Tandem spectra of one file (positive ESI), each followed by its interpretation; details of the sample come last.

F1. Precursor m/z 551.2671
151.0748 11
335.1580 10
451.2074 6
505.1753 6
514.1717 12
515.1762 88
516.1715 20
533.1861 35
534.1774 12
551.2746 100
Ion formula C23H44NaO13+; adduct and structure open. Another ion of the same compound would help confirm this. Retention time: 5.7 min.

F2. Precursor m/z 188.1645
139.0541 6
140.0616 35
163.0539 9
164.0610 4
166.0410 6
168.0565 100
Ion formula C10H22NO2+; adduct and structure open. A better scan would help confirm this. Retention time: 5.7 min.

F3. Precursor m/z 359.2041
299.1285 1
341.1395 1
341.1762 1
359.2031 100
Best ion formula, uncertain: C14H27N6O5+. A better scan would help confirm this. Retention time: 6.2 min.

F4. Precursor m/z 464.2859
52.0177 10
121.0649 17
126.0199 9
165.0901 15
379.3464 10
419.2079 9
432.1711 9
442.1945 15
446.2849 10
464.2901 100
Ion formula C22H42NO9+; adduct and structure open. A better scan would help confirm this. Retention time: 6.1 min.

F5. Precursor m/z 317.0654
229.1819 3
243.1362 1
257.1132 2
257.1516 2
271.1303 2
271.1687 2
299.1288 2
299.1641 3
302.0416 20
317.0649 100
Ion formula C16H13O7+; adduct and structure open. Class: Flavonoids. A better scan would help confirm this. Retention time: 5.6 min.
Peak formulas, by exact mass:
302.0416: C15H10O7+•
317.0649: C16H13O7+ precursor

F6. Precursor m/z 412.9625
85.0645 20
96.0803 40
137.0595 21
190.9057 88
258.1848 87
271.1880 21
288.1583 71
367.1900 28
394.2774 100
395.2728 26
Reads as inorganic or metal-containing ion. A better scan would help confirm this. Retention time: 5.7 min.

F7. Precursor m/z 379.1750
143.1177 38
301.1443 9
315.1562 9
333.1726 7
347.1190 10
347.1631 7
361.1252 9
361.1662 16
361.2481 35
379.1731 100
Likely formula C20H26O7 ([M+H]+, ion C20H27O7+). Retention time: 5.4 min.

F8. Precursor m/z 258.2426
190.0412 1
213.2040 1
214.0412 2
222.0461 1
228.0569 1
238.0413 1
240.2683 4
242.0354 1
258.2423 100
Best ion formula, uncertain: C15H32NO2+. A better scan would help confirm this. Retention time: 6.2 min.

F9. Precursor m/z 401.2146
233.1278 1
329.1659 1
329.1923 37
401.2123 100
Ion formula C18H34NaO8+; adduct and structure open. A better scan would help confirm this. Retention time: 6.0 min.
Peak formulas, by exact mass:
329.1923: C15H30NaO6+ (loss of C3H4O2)
401.2123: C18H34NaO8+ precursor
Structure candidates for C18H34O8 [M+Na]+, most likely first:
CCCCCCC(=O)OCCOCCOCCOCCOCCC(=O)O (0.15)
C=CC(=O)OCCOCCOCCOCCOCCOCCOC(C)C (0.04)
other (0.81)

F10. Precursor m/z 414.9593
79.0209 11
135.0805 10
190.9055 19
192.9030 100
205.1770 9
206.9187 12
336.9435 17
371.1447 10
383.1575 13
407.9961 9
Reads as inorganic or metal-containing ion. A better scan would help confirm this. Retention time: 5.8 min.

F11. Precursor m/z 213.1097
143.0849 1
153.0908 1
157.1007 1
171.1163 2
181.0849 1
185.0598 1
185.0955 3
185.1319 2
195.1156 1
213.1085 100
Ion formula C9H18NaO4+; adduct and structure open. Another ion of the same compound would help confirm this. Retention time: 6.1 min.

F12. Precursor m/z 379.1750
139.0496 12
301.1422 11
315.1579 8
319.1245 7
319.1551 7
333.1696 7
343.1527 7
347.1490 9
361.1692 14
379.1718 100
Ion formula C20H27O7+; adduct and structure open. Retention time: 6.3 min.

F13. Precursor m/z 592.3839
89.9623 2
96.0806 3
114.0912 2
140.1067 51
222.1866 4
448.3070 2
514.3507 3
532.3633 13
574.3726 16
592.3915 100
Neutral losses: H2O to 574.3726. Small ions: 140.1067 C8H14NO+. No formula scored well. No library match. Retention time: 6.1 min.

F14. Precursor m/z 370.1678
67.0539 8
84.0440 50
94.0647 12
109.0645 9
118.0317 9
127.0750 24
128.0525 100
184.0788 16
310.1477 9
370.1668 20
Likely formula C18H27NO5S ([M+H]+, ion C18H28NO5S+). Retention time: 5.4 min.
Peak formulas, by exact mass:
67.0539: C5H7+
84.0440: C4H6NO+
94.0647: C6H8N+
109.0645: C7H9O+
118.0317: C4H8NOS+
127.0750: C7H11O2+
128.0525: C6H10NS+
184.0788: C9H14NOS+
370.1668: C18H28NO5S+ precursor

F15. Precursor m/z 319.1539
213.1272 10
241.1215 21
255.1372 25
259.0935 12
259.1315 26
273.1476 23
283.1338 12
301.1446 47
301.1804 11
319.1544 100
Likely formula C18H22O5 ([M+H]+, ion C18H23O5+). Retention time: 6.1 min.
Peak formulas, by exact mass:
213.1272: C15H17O+
241.1215: C16H17O2+ (loss of C2H6O3)
255.1372: C17H19O2+ (loss of CH2O2 + H2O)
259.1315: C16H19O3+ (loss of C2H4O2)
273.1476: C17H21O3+ (loss of CH2O2)
319.1544: C18H23O5+ precursor

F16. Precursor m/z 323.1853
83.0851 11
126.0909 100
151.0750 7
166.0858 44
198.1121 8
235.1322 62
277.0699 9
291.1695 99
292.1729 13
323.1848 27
Best ion formula, uncertain: C18H27O5+. A better scan would help confirm this. Much of the strong signal is not assigned to this ion. Retention time: 5.5 min.

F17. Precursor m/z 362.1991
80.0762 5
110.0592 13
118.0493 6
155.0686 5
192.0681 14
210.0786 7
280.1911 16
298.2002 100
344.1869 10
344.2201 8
Tentative formulas, best first: C17H32NO5S+ (score 0.54, explains 70%). The first would be C17H31NO5S as [M+H]+. If C17H32NO5S+: fragments: 344.1869 C17H30NO4S+, 298.2002 C16H28NO4+, 210.0786 C7H16NO4S+, 192.0681 C7H14NO3S+, 118.0493 C4H8NO3+, 110.0592 C6H8NO+. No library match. Retention time: 5.5 min.

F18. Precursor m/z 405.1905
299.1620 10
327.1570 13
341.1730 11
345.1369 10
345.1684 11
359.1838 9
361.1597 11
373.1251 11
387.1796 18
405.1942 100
Neutral losses: H2O to 387.1796, CH2O2 to 359.1838, C2H4O2 to 345.1684, CH2O2 + H2O to 341.1730. No formula scored well. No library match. Retention time: 6.2 min.

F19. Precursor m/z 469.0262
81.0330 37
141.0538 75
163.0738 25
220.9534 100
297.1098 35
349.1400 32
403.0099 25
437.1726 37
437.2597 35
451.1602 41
Small ions: 141.0538 C7H9O3+, 81.0330 C5H5O+. No formula scored well. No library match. Retention time: 5.6 min.

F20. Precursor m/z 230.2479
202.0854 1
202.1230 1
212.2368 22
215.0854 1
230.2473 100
Likely formula C14H31NO ([M+H]+, ion C14H32NO+). Retention time: 5.9 min.
Peak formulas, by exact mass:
212.2368: C14H30N+ (loss of H2O)
230.2473: C14H32NO+ precursor
Structure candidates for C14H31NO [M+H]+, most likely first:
14-aminotetradecan-1-ol, NCCCCCCCCCCCCCCO (0.28)
12-(dimethylamino)dodecan-6-ol, CCCCCC(O)CCCCCCN(C)C (0.13)
other (0.59)

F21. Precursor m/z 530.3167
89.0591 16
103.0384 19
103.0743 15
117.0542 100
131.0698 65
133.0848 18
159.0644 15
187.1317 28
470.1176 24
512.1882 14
Likely formula C23H44O12 ([M+NH4]+, ion C23H48NO12+). Retention time: 5.5 min.
Peak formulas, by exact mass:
89.0591: C4H9O2+
103.0384: C4H7O3+
103.0743: C5H11O2+
117.0542: C5H9O3+
131.0698: C6H11O3+
133.0848: C6H13O3+
159.0644: C7H11O4+
187.1317: C10H19O3+
Structure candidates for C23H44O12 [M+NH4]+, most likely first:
COC(=O)COCCOCCOCCOCCOCCOCCOCCOCC(=O)OC(C)(C)C (0.13)
CC(C)(C)OC(=O)COCCOCCOCCOCCOCCOCCOCCOCCC(=O)O (0.03)
other (0.84)

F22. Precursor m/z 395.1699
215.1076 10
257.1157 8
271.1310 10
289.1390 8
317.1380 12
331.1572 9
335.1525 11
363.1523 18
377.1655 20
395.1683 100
Likely formula C20H26O8 ([M+H]+, ion C20H27O8+). Retention time: 5.4 min.
Peak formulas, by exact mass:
257.1157: C16H17O3+
317.1380: C18H21O5+ (loss of C2H6O3)
395.1683: C20H27O8+ precursor

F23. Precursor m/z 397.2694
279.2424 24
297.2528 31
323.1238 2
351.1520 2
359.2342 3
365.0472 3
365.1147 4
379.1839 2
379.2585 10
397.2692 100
Best ion formula, uncertain: C21H37N2O5+. A better scan would help confirm this. Retention time: 5.3 min.
Peak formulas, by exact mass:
279.2424: C17H31N2O+
297.2528: C17H33N2O2+
379.2585: C21H35N2O4+ (loss of H2O)
397.2692: C21H37N2O5+ precursor

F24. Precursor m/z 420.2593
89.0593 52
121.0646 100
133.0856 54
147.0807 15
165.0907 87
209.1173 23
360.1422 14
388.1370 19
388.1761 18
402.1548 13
Likely OCCOCCOCCOCCOCCOCCOCCOc1ccccc1 (C20H34O8, [M+NH4]+). Class: Phenol ethers. A better scan would help confirm this. Retention time: 6.0 min.
Peak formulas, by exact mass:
89.0593: C4H9O2+ (piece *CCOCCO)
121.0646: C8H9O+ (piece *CCOc1ccccc1)
133.0856: C6H13O3+ (piece *CCOCCOCCO)
147.0807: C10H11O+
165.0907: C10H13O2+ (piece *CCOCCOc1ccccc1)
209.1173: C12H17O3+ (piece *CCOCCOCCOc1ccccc1)
Structure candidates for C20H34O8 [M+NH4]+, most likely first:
OCCOCCOCCOCCOCCOCCOCCOc1ccccc1 (0.71)
other (0.29)

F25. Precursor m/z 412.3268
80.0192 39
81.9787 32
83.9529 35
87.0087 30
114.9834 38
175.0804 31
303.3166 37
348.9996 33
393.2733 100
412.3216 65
Ion formula C20H46NO7+; adduct and structure open. A better scan would help confirm this. Retention time: 5.8 min.

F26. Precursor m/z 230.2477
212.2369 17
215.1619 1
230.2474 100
Likely formula C14H31NO ([M+H]+, ion C14H32NO+). A better scan would help confirm this. Retention time: 5.4 min.
Peak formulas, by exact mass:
212.2369: C14H30N+ (loss of H2O)
230.2474: C14H32NO+ precursor
Structure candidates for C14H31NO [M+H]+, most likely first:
14-aminotetradecan-1-ol, NCCCCCCCCCCCCCCO (0.25)
12-(dimethylamino)dodecan-6-ol, CCCCCC(O)CCCCCCN(C)C (0.11)
1-(dimethylamino)dodecan-2-ol, CCCCCCCCCCC(O)CN(C)C (0.03)
other (0.61)

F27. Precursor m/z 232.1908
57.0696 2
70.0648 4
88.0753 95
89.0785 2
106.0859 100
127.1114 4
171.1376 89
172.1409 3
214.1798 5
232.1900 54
Likely N,N-bis(2-hydroxyethyl)octanamide, CCCCCCCC(=O)N(CCO)CCO (C12H25NO3, [M+H]+). Class: Fatty Acyls. Retention time: 5.7 min.
Peak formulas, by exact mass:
70.0648: C4H8N+
88.0753: C4H10NO+
106.0859: C4H12NO2+ (piece *N(CCO)CCO)
171.1376: C10H19O2+ (loss of C2H7NO)
214.1798: C12H24NO2+ (loss of H2O)
232.1900: C12H26NO3+ precursor
Structure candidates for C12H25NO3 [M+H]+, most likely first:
N,N-bis(2-hydroxyethyl)octanamide, CCCCCCCC(=O)N(CCO)CCO (0.78)
other (0.22)

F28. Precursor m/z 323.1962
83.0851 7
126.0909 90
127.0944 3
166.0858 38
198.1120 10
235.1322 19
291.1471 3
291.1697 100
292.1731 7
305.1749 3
Likely formula C17H26N2O4 ([M+H]+, ion C17H27N2O4+). Retention time: 5.5 min.
Peak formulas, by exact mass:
83.0851: C6H11+
126.0909: C7H12NO+
166.0858: C9H12NO2+
198.1120: C10H16NO3+
235.1322: C14H19O3+ (loss of C3H8N2O)
291.1697: C16H23N2O3+ (loss of CH4O)

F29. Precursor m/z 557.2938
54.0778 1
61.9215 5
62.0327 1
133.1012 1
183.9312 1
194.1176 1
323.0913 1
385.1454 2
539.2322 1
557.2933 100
Best ion formula, uncertain: C26H46NaO11+. Another ion of the same compound would help confirm this. Retention time: 6.3 min.

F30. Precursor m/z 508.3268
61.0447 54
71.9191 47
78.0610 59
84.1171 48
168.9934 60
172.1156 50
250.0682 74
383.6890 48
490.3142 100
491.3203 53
Best ion formula, uncertain: C28H46NO7+. Retention time: 5.5 min.

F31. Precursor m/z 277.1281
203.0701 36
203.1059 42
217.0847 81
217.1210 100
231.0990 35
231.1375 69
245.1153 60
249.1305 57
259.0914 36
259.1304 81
Best ion formula, uncertain: C12H21O7+. A better scan would help confirm this. Retention time: 6.1 min.

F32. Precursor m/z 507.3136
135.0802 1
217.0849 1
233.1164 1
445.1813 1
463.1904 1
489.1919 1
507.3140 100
Best ion formula, uncertain: C23H48NaO10+. Another ion of the same compound would help confirm this. Retention time: 5.7 min.

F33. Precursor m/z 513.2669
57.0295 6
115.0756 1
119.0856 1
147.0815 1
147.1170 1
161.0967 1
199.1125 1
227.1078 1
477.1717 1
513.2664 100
Ion formula C24H42NaO10+; adduct and structure open. Another ion of the same compound would help confirm this. Retention time: 6.2 min.

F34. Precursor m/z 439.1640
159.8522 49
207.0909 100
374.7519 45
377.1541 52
Ion formula C22H24ClN6O2+; adduct and structure open. A better scan would help confirm this. Retention time: 5.3 min.

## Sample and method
Source given for the study: environmental samples
Instrument: LTQ Orbitrap Elite
Material: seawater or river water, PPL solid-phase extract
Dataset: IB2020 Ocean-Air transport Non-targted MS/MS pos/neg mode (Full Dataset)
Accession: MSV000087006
